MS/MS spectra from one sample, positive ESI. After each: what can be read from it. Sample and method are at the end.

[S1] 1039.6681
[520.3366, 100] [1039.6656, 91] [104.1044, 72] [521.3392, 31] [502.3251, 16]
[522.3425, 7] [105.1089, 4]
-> The ion is C52H101N2O14P2+. This ion alone may not settle the call. Much of the strong signal is not assigned to this ion. Retention time: 14.7 min.

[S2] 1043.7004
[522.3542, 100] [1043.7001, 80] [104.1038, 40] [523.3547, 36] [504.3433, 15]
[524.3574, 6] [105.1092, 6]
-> The ion is C52H105N2O14P2+. Much of the strong signal is not assigned to this ion. Retention time: 15.7 min.

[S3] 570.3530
[570.3513, 100](C30H53NO7P+ precursor) [104.1055, 24](C5H14NO+) [552.3387, 10](C30H51NO6P+ (loss of H2O)) [553.3621, 4] [105.1098, 3]
[124.9944, 3] [509.2628, 2] [493.2820, 2] [456.1009, 2] [455.8954, 1]
[98.9757, 1] [258.1265, 1] [505.7978, 1] [552.5277, 1]
-> Tentatively the lipid LPC 22:5 (C30H52NO7P, [M+H]+). Confidence 0.57. Retention time: 15.1 min.

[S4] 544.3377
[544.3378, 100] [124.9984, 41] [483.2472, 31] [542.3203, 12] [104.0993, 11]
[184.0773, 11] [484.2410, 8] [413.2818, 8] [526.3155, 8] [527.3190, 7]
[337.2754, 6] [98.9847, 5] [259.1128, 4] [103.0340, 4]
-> Best ion formula, uncertain: C28H51NO7P+. Retention time: 14.4 min.

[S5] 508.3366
[508.3326, 100](C25H51NO7P+ precursor) [104.1050, 28](C5H14NO+) [490.3229, 15](C25H49NO6P+ (loss of H2O)) [124.9982, 8](C2H6O4P+) [325.2669, 4]
[98.9816, 3] [491.3300, 3] [337.3143, 3] [452.0885, 3] [106.0625, 3]
[445.1002, 3] [358.4216, 3] [174.0444, 3] [258.1085, 2](C8H21NO6P+)
-> Tentatively the lipid LPC 17:1 (C25H50NO7P, [M+H]+). Confidence 0.57. Retention time: 14.9 min.

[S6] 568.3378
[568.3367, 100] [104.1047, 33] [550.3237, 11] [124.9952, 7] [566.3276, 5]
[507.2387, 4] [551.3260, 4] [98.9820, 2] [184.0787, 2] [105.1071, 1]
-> The ion is C30H51NO7P+. This scan alone may not settle the call. Retention time: 14.7 min.

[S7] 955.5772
[478.2840, 100] [479.2937, 98] [480.2993, 36] [337.2747, 31] [482.3279, 24]
[338.2727, 23] [306.2770, 10](C20H36NO+) [483.3124, 6] [479.4917, 5](C31H63N2O+) [461.2763, 4]
-> Best ion formula, uncertain: C46H89N2O14P2+. Class: Glycerophospholipids. Confidence 0.77. Retention time: 14.4 min.

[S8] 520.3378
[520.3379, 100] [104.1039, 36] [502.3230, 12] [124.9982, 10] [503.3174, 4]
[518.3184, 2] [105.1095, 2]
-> The ion is C26H51NO7P+. Retention time: 14.9 min.

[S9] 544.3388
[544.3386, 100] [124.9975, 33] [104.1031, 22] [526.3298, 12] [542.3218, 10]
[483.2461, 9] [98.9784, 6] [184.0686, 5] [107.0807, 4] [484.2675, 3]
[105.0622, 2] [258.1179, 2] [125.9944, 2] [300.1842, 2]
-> Likely formula C28H50NO7P ([M+H]+, ion C28H51NO7P+). Retention time: 14.4 min.

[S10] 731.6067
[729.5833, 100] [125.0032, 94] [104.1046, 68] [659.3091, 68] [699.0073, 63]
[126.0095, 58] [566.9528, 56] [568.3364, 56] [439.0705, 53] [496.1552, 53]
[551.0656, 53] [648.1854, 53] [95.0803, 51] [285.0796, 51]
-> Best ion formula, uncertain: C41H84N2O6P+. Retention time: 14.8 min.

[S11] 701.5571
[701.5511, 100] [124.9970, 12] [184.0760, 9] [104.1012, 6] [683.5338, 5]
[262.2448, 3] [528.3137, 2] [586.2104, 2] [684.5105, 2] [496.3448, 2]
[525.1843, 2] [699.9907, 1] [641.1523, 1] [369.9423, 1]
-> Likely the lipid SM 34:2;O2 (C39H77N2O6P, [M+H]+). Retention time: 15.0 min.

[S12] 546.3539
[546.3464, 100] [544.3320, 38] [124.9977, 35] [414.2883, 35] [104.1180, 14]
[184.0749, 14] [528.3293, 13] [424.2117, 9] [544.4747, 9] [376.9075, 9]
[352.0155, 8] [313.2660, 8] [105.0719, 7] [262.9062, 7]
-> Tentative formulas, best first: C30H48N3O6+ (score 0.12, explains 46%). Low-mass fragments fit 104.1180 C4H14N3+. Retention time: 15.1 min.

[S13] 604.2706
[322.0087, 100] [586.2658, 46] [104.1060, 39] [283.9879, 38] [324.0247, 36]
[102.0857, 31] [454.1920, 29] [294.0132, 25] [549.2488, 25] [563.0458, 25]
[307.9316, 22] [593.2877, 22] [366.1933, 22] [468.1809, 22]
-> Low-mass fragments fit 104.1060 C5H14NO+. Retention time: 15.8 min.

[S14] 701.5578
[701.5510, 100](C39H78N2O6P+ precursor) [124.9966, 24](C4HN2O3+) [184.0770, 8] [98.9775, 7] [104.1031, 7]
[683.5393, 4](C39H76N2O5P+ (loss of H2O)) [362.2525, 3] [105.1105, 3] [562.8666, 2] [561.8163, 2]
[614.1251, 2] [684.6893, 2] [342.2679, 2] [502.2739, 2]
-> Likely the lipid SM 34:2;O2 (C39H77N2O6P, [M+H]+). Confidence 0.74. Retention time: 14.5 min.

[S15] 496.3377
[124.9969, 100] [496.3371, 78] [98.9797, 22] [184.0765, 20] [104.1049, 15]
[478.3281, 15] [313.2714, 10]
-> The ion is C24H51NO7P+. Retention time: 14.9 min.

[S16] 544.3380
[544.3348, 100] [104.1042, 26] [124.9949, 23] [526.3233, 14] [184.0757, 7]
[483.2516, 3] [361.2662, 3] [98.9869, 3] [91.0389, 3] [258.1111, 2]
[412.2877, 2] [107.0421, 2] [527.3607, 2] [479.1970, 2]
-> The ion is C28H51NO7P+. Retention time: 14.5 min.

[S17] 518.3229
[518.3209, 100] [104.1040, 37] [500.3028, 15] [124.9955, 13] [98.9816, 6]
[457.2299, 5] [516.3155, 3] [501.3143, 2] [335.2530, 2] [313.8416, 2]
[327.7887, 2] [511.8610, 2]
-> Best ion formula, uncertain: C26H49NO7P+. Retention time: 13.9 min.

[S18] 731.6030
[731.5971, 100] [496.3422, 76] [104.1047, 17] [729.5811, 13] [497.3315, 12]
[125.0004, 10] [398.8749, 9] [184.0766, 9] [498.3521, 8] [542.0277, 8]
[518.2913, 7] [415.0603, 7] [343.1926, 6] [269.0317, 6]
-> Best ion formula, uncertain: C41H84N2O6P+. Much of the strong signal is not assigned to this ion. Retention time: 15.4 min.

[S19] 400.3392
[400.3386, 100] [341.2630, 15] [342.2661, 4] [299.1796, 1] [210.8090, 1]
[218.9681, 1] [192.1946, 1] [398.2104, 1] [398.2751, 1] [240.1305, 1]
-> Best ion formula, uncertain: C23H46NO4+. Retention time: 15.6 min.

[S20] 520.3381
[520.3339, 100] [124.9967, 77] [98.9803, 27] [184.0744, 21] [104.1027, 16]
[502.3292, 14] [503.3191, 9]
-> The ion is C26H51NO7P+. Retention time: 14.4 min.

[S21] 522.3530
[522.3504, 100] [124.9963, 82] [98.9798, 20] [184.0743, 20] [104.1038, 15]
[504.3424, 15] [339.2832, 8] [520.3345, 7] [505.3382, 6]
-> The ion is C26H53NO7P+. Retention time: 15.5 min.

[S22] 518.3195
[459.2422, 100](C21H41NaO7P+ (loss of C3H9N)) [518.3146, 78](C24H50NNaO7P+ precursor) [104.1043, 48] [460.2515, 17] [461.2427, 6]
-> Likely the lipid LPC 16:0 (C24H50NO7P, [M+Na]+). This scan alone may not settle the call. Confidence 0.71. Retention time: 15.2 min.

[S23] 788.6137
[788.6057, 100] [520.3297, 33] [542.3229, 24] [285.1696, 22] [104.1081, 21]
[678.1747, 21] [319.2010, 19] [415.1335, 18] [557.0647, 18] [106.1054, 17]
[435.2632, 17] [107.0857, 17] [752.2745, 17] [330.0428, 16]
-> Best ion formula, uncertain: C44H87NO8P+. Much of the strong signal is not assigned to this ion. Retention time: 14.6 min.

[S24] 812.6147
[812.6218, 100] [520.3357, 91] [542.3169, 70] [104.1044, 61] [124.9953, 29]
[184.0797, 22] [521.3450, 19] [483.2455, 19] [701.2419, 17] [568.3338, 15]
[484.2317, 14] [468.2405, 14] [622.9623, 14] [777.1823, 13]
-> Tentatively the lipid PC 38:3 (C46H86NO8P, [M+H]+). Retention time: 14.7 min.

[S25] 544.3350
[544.3362, 100](C26H52NNaO7P+ precursor) [485.2577, 83](C23H43NaO7P+ (loss of C3H9N)) [104.1049, 52] [486.2597, 33] [528.3536, 9]
[414.3069, 5](C21H46NNaO3P+ (loss of C5H6O4)) [432.2962, 3]
-> Likely formula C26H52NO7P ([M+Na]+, ion C26H52NNaO7P+). Class: Glycerophospholipids. Confidence 0.81. Retention time: 15.7 min.

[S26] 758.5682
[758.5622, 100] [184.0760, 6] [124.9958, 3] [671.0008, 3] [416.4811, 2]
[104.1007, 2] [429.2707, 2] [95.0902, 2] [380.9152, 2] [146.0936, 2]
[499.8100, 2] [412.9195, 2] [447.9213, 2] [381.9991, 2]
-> Likely formula C42H80NO8P ([M+H]+, ion C42H81NO8P+). Retention time: 13.9 min.

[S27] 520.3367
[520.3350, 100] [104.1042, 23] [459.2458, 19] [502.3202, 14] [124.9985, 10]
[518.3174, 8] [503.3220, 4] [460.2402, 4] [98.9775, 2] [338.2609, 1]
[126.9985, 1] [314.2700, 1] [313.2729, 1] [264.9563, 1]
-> The ion is C26H51NO7P+. Retention time: 15.0 min.

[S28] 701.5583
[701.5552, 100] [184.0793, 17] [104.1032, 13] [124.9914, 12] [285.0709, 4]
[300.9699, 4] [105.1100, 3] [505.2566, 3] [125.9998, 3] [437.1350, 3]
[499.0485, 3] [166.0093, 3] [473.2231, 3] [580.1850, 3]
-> Best ion formula, uncertain: C39H78N2O6P+. This scan alone may not settle the call. Retention time: 14.4 min.

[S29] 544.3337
[544.3380, 100](C26H52NNaO7P+ precursor) [485.2611, 87](C23H43NaO7P+ (loss of C3H9N)) [104.1037, 51] [486.2648, 22] [414.3009, 5]
-> Likely formula C26H52NO7P ([M+Na]+, ion C26H52NNaO7P+). Class: Glycerophospholipids. Confidence 0.82. Retention time: 15.8 min.

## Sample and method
Sample origin: Homo sapiens
Mass spectrometer: micrOTOF-Q II
Preparation in this study: Venous blood extracted with acetonitrile-methanol (1:1); reverse phase C18 LC, electrospray positive mode on a micrOTOF-Q II.
Material: blood
Extract: acetonitrile-methanol (1:1)
Clinical group: COVID-19 (SARS-CoV-2), hospitalized
Method: reverse phase C18, ESI positive, micrOTOF-Q II
Title: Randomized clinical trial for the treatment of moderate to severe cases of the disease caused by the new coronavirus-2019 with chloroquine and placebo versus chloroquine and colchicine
